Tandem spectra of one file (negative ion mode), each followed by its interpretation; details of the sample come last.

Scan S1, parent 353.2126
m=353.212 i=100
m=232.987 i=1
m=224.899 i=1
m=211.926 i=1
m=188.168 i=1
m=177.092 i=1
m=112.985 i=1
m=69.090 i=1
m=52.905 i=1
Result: Tentative composition C23H29O3-. This scan alone may not settle the call. tR 2001 s. Energy setting: 21.5.

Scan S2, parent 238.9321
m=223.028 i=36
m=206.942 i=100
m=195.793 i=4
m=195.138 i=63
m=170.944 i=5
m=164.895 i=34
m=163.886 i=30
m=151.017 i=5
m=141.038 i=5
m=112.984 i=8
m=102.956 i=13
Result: Likely inorganic or metal-containing ion. The spectrum may be mixed. tR 2002 s. Energy setting: 21.5.

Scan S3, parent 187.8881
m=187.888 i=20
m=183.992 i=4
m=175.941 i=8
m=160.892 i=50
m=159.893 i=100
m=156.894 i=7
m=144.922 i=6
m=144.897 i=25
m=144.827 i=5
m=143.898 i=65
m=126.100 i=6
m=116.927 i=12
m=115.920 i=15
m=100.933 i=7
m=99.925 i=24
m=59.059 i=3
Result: Likely inorganic or metal-containing ion. tR 2002 s. Energy setting: 21.5.

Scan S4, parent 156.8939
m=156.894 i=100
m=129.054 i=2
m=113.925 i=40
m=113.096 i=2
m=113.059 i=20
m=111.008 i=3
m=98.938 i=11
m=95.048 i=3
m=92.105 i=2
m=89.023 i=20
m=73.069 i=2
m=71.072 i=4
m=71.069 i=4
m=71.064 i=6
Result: Likely inorganic or metal-containing ion. The spectrum may be mixed. tR 2002 s. Energy setting: 21.5.

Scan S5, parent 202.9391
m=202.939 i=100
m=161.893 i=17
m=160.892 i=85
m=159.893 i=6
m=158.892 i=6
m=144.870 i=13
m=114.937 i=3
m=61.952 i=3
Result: Likely inorganic or metal-containing ion. tR 2003 s. Energy setting: 21.5.

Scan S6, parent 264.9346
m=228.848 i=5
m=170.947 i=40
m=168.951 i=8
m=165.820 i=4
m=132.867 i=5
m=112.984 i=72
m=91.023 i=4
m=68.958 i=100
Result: Likely inorganic or metal-containing ion. tR 2003 s. Energy setting: 21.5.

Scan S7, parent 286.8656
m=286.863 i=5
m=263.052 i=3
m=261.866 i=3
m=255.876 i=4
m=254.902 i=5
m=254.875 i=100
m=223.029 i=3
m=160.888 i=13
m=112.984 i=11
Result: Likely inorganic or metal-containing ion. This scan alone may not settle the call. tR 2004 s. Energy setting: 21.5.

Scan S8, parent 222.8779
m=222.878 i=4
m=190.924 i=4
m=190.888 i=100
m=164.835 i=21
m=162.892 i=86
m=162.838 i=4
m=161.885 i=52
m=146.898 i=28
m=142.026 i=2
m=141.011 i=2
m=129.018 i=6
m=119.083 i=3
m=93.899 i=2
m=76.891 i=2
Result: Likely inorganic or metal-containing ion. tR 2005 s. Energy setting: 21.5.

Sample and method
Sample origin: Solanum lycopersicum
Instrument: Thermo Q Exactive Plus Orbitrap
Method: C30 reversed phase, negative mode
Strain: Moneymaker
Material: roots
Treatment: control (no waterlogging)
Extract: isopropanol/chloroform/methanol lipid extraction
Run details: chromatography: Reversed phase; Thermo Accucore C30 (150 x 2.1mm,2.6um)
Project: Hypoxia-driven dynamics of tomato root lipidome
